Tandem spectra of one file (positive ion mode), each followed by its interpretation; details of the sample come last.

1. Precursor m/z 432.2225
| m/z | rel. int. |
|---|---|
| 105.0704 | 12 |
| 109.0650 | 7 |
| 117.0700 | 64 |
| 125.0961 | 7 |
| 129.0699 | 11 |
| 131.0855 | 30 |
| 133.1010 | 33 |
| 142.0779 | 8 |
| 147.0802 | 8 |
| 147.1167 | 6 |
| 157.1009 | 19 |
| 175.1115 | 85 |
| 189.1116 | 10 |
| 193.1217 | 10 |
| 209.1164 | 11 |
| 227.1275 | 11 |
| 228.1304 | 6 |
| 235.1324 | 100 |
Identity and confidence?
By mass alone: 157.1009 C12H13+, 147.1167 C11H15+, 133.1010 C10H13+, 131.0855 C10H11+, 129.0699 C10H9+, 125.0961 C8H13O+, 117.0700 C9H9+, 109.0650 C7H9O+, 105.0704 C8H9+. Elutes at 226 s.

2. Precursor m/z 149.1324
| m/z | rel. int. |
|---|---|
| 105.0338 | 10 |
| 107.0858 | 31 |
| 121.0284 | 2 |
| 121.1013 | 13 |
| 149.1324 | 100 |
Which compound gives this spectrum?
By mass alone: 107.0858 C8H11+. Elutes at 228 s.

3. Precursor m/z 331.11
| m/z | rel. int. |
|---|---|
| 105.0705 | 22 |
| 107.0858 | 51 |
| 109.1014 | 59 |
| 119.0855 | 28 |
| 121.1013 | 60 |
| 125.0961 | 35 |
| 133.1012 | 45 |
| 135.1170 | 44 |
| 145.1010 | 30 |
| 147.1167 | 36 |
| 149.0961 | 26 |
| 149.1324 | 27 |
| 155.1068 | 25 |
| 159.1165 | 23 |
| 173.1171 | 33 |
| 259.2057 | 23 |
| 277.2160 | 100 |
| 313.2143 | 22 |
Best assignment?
By mass alone: 159.1165 C12H15+, 149.1324 C11H17+, 149.0961 C10H13O+, 147.1167 C11H15+, 145.1010 C11H13+, 135.1170 C10H15+, 133.1012 C10H13+, 125.0961 C8H13O+, 119.0855 C9H11+, 109.1014 C8H13+, 107.0858 C8H11+. Elutes at 229 s.

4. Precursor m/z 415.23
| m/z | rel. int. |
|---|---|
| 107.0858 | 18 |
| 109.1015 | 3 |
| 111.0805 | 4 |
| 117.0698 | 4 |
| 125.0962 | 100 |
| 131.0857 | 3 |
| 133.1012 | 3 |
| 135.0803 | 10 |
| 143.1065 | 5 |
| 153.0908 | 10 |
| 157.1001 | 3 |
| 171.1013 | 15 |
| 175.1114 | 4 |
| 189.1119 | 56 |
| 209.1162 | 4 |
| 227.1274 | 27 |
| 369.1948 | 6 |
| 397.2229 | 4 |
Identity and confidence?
By mass alone: 171.1013 C9H15O3+, 143.1065 C8H15O2+, 135.0803 C9H11O+, 125.0962 C8H13O+, 107.0858 C8H11+. Elutes at 229 s.

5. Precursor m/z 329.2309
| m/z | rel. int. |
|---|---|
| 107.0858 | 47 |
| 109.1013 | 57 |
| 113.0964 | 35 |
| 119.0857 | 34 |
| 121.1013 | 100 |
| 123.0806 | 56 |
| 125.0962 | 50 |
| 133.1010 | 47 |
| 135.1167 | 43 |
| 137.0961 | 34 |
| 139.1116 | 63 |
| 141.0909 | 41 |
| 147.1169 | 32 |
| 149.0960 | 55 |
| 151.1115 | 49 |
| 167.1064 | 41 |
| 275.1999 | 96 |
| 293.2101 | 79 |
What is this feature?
By mass alone: 151.1115 C10H15O+, 147.1169 C11H15+, 141.0909 C8H13O2+, 139.1116 C9H15O+, 137.0961 C9H13O+, 135.1167 C10H15+, 133.1010 C10H13+, 125.0962 C8H13O+, 123.0806 C8H11O+, 119.0857 C9H11+, 113.0964 C7H13O+, 109.1013 C8H13+, 107.0858 C8H11+. Elutes at 230 s.

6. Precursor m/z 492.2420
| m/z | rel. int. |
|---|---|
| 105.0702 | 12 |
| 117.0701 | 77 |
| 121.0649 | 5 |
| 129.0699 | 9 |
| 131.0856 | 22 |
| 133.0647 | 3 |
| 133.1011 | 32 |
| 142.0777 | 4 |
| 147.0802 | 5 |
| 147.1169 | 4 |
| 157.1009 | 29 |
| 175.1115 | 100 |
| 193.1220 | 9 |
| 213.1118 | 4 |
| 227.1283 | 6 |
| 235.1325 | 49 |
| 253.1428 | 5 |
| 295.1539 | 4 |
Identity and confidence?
By mass alone: 157.1009 C12H13+, 133.1011 C10H13+, 131.0856 C10H11+, 129.0699 C10H9+, 117.0701 C9H9+, 105.0702 C8H9+. Elutes at 231 s.

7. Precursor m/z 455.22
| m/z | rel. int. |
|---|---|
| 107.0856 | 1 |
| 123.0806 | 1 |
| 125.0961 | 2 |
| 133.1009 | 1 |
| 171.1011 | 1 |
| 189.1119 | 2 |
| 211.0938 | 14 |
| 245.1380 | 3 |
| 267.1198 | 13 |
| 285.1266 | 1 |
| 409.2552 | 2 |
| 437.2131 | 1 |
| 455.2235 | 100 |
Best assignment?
By mass alone: 125.0961 C8H13O+, 107.0856 C8H11+. Elutes at 231 s.

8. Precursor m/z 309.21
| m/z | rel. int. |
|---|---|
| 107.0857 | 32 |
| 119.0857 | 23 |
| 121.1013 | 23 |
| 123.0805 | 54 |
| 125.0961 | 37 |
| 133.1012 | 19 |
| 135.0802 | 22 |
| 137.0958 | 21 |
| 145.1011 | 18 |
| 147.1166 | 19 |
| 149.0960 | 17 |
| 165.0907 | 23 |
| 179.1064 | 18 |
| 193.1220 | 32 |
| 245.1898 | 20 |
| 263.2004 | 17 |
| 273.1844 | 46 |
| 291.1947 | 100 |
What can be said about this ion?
By mass alone: 147.1166 C11H15+, 145.1011 C11H13+, 133.1012 C10H13+, 119.0857 C9H11+, 107.0857 C8H11+. Elutes at 231 s.

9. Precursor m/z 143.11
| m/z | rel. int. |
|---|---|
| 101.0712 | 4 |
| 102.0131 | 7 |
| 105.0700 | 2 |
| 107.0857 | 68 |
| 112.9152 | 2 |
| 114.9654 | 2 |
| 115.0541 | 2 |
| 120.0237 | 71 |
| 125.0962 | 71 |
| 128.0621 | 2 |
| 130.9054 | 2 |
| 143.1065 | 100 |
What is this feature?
No annotation. Elutes at 232 s.

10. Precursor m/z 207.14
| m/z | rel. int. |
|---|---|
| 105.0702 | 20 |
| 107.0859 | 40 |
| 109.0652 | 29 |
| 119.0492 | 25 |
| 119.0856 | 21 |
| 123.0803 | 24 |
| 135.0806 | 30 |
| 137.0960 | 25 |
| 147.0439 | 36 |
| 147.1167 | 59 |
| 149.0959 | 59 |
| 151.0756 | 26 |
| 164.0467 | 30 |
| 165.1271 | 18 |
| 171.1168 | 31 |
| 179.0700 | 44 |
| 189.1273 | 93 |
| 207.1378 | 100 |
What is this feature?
By mass alone: 151.0756 C9H11O2+, 135.0806 C9H11O+, 109.0652 C7H9O+, 107.0859 C8H11+, 105.0702 C8H9+. Elutes at 232 s.

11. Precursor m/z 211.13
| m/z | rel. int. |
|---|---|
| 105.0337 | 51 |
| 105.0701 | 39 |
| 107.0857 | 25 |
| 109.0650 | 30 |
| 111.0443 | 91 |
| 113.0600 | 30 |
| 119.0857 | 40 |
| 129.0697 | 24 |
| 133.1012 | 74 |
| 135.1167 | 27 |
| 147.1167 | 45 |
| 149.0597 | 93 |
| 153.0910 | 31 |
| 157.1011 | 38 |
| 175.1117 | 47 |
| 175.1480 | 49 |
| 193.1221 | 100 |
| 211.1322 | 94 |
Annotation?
No annotation. Elutes at 232 s.

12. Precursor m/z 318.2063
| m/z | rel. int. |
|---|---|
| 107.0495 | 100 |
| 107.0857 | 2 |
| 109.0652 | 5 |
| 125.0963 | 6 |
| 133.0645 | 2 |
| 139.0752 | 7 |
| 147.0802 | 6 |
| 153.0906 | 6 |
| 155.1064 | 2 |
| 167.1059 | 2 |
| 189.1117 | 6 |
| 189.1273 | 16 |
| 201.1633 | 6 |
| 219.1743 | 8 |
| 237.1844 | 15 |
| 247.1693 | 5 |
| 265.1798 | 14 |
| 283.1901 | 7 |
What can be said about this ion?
By mass alone: 125.0963 C8H13O+, 109.0652 C7H9O+, 107.0495 C7H7O+. Elutes at 234 s.

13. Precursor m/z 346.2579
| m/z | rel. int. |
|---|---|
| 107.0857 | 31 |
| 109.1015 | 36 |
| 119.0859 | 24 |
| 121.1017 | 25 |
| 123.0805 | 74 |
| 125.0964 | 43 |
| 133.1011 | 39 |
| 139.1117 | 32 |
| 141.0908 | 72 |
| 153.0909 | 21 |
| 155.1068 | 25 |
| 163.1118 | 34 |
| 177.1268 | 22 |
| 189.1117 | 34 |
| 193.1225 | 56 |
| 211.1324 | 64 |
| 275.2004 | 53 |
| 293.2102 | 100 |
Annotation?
By mass alone: 155.1068 C9H15O2+, 141.0908 C8H13O2+, 139.1117 C9H15O+, 133.1011 C10H13+, 125.0964 C8H13O+, 123.0805 C8H11O+, 119.0859 C9H11+, 109.1015 C8H13+, 107.0857 C8H11+. Elutes at 234 s.

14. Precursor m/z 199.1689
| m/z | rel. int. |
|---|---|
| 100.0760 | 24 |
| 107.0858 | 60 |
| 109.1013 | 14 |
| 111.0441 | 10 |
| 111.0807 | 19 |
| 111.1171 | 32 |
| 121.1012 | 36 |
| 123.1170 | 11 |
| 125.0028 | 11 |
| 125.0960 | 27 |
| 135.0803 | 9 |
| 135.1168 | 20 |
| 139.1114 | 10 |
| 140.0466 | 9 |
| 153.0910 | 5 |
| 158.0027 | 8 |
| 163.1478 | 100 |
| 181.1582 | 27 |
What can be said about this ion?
By mass alone: 139.1114 C9H15O+, 125.0960 C8H13O+, 123.1170 C9H15+, 111.1171 C8H15+, 111.0807 C7H11O+, 109.1013 C8H13+. Elutes at 234 s.

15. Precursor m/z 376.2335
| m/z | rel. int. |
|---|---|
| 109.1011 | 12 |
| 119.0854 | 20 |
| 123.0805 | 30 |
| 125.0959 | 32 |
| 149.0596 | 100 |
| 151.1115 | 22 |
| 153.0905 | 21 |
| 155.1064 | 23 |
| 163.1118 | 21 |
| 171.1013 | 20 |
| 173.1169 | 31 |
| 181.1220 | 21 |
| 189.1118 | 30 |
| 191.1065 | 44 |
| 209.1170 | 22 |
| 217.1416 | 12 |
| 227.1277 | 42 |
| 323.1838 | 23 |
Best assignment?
By mass alone: 173.1169 C9H17O3+, 171.1013 C9H15O3+, 163.1118 C11H15O+, 155.1064 C9H15O2+, 151.1115 C10H15O+, 125.0959 C8H13O+, 123.0805 C8H11O+, 119.0854 C9H11+, 109.1011 C8H13+. Elutes at 234 s.

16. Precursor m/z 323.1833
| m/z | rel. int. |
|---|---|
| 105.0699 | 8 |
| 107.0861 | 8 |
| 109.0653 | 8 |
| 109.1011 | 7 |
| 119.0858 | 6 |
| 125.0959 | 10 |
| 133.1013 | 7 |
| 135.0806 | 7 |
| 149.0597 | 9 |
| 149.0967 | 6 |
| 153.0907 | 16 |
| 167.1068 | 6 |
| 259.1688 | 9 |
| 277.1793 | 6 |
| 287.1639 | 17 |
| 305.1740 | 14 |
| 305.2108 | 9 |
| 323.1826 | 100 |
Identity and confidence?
By mass alone: 167.1068 C10H15O2+, 133.1013 C10H13+, 125.0959 C8H13O+, 119.0858 C9H11+, 109.1011 C8H13+, 109.0653 C7H9O+, 107.0861 C8H11+, 105.0699 C8H9+. Elutes at 235 s.

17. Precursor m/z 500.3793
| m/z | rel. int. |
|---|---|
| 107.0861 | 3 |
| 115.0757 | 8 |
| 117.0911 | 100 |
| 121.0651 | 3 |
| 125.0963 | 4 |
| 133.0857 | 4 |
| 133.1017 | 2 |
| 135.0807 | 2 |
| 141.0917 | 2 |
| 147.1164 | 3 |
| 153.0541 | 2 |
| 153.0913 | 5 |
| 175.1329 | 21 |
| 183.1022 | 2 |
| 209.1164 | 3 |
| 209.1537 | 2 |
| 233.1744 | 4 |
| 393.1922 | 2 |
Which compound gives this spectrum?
By mass alone: 117.0911 C6H13O2+, 115.0757 C6H11O2+. Elutes at 235 s.

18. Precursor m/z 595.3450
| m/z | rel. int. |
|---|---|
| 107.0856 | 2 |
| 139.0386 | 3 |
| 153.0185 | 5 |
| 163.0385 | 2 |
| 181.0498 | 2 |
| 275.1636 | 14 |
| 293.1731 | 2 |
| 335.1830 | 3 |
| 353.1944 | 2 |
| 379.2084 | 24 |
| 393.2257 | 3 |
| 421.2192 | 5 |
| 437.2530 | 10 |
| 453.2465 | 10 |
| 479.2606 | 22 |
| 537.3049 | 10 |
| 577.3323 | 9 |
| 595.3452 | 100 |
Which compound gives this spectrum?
By mass alone: 139.0386 C7H7O3+, 107.0856 C8H11+. Elutes at 235 s.

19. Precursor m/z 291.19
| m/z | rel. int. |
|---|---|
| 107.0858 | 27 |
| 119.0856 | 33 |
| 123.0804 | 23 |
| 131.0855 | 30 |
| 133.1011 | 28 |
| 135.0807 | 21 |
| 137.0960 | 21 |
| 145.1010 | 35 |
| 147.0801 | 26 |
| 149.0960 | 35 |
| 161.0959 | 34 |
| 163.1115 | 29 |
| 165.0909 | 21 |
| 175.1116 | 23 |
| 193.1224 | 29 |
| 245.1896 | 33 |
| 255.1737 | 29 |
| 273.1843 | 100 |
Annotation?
By mass alone: 145.1010 C11H13+, 133.1011 C10H13+, 131.0855 C10H11+, 119.0856 C9H11+, 107.0858 C8H11+. Elutes at 236 s.

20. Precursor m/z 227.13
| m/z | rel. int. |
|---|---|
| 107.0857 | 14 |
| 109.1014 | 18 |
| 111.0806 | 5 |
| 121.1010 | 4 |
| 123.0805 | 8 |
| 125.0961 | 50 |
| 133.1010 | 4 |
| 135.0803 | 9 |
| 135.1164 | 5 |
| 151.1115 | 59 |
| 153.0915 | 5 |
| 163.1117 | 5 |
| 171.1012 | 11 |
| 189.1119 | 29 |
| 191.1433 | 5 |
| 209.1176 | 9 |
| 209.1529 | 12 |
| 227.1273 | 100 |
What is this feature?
By mass alone: 153.0915 C9H13O2+, 135.1164 C10H15+, 133.1010 C10H13+, 109.1014 C8H13+, 107.0857 C8H11+. Elutes at 236 s.

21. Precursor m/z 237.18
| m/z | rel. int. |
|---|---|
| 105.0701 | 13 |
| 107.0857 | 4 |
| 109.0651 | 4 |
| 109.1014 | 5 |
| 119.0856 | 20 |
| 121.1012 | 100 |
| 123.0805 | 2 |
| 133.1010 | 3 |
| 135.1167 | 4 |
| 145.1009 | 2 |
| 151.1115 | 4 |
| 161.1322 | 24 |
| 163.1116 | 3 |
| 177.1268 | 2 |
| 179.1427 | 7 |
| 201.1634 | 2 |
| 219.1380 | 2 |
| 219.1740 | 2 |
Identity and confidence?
No annotation. Elutes at 236 s.

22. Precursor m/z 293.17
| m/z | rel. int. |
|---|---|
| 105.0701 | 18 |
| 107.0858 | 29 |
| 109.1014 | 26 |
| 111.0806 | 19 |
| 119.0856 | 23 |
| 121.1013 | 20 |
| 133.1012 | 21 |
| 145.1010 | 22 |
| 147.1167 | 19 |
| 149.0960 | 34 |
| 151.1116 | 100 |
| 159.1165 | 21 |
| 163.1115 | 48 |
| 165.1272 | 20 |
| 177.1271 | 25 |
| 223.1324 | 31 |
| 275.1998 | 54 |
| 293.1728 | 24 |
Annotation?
By mass alone: 165.1272 C11H17O+, 151.1116 C10H15O+, 149.0960 C10H13O+, 147.1167 C11H15+, 145.1010 C11H13+, 133.1012 C10H13+, 119.0856 C9H11+, 111.0806 C7H11O+, 109.1014 C8H13+, 107.0858 C8H11+, 105.0701 C8H9+. Elutes at 236 s.

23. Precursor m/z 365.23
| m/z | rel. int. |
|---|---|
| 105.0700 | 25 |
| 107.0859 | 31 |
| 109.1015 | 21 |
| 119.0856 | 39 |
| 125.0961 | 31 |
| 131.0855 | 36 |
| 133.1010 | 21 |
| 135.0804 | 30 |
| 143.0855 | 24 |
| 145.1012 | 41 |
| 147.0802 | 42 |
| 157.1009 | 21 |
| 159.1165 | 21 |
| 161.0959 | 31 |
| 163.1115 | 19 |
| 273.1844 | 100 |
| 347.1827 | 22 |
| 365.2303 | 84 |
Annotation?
By mass alone: 163.1115 C11H15O+, 159.1165 C12H15+, 157.1009 C12H13+, 145.1012 C11H13+, 143.0855 C11H11+, 135.0804 C9H11O+, 133.1010 C10H13+, 131.0855 C10H11+, 125.0961 C8H13O+, 119.0856 C9H11+, 109.1015 C8H13+, 107.0859 C8H11+, 105.0700 C8H9+. Elutes at 236 s.

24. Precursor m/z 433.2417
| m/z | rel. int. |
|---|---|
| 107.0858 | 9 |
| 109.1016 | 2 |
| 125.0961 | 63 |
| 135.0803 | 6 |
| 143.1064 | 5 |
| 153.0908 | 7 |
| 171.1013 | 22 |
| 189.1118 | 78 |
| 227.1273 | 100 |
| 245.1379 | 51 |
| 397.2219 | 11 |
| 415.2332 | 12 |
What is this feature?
Reads as magnesium adduct ion (MgC18H39N3O5S+). Estimated probability 0.54. Elutes at 237 s.

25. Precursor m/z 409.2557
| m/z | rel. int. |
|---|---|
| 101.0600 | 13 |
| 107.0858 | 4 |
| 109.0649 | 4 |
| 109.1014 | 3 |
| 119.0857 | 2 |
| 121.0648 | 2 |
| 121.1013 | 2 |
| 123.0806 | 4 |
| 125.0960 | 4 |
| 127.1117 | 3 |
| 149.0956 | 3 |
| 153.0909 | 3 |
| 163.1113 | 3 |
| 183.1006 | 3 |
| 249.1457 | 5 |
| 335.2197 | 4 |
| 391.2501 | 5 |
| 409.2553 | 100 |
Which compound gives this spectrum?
By mass alone: 163.1113 C11H15O+, 127.1117 C8H15O+, 125.0960 C8H13O+, 123.0806 C8H11O+, 121.0648 C8H9O+, 119.0857 C9H11+, 109.1014 C8H13+, 109.0649 C7H9O+, 107.0858 C8H11+, 101.0600 C5H9O2+. Elutes at 237 s.

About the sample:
The study covers: Homo sapiens, Felis catus
Instrument: qExactive
Method: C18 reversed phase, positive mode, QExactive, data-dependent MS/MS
Extract: 70% methanol swab extract
Dataset: Fermentation Festival Samples GNPS
Keywords: Fermentation
Repository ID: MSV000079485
